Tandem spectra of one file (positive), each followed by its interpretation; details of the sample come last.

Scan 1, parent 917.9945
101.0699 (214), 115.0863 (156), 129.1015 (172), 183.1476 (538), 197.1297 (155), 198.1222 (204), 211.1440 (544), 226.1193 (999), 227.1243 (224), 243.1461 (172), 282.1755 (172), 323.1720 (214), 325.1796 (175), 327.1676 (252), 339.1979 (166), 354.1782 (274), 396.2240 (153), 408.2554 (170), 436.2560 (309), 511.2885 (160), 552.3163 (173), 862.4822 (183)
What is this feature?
By mass alone: 115.0863 C5H11N2O+, 101.0699 C4H9N2O+. tR 5.0 min.

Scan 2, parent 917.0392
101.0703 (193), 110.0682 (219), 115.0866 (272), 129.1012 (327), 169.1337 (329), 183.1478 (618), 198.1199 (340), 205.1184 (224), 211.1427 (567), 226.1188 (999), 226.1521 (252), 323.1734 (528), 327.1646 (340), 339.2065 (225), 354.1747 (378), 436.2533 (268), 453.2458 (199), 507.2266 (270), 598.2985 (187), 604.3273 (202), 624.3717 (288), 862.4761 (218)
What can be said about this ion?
By mass alone: 169.1337 C9H17N2O+, 115.0866 C5H11N2O+, 101.0703 C4H9N2O+. tR 5.0 min.

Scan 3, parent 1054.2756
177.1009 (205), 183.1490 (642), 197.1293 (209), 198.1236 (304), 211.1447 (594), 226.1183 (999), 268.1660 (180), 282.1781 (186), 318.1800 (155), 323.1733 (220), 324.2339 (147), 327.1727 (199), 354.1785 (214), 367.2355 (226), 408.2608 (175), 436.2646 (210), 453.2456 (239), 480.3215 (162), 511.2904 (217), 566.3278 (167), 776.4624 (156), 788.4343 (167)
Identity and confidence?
No confident match or formula. tR 5.1 min.

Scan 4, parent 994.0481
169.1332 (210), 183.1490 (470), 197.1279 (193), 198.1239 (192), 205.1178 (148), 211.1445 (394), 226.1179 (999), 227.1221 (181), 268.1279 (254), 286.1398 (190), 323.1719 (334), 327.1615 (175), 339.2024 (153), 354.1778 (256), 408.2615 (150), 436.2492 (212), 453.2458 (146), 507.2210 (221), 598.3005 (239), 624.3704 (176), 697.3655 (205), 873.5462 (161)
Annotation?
By mass alone: 169.1332 C9H17N2O+. tR 5.2 min.

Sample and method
Species: Homo sapiens
Acquired on: maXis
Extract: methanol-water (4:1)
Clinical group: healthy
Material: breast milk
Method: positive ESI, C18 RP-UPLC, maXis Impact, 10 uL injection
Tags: breast milk, GNPS, SEED CMI
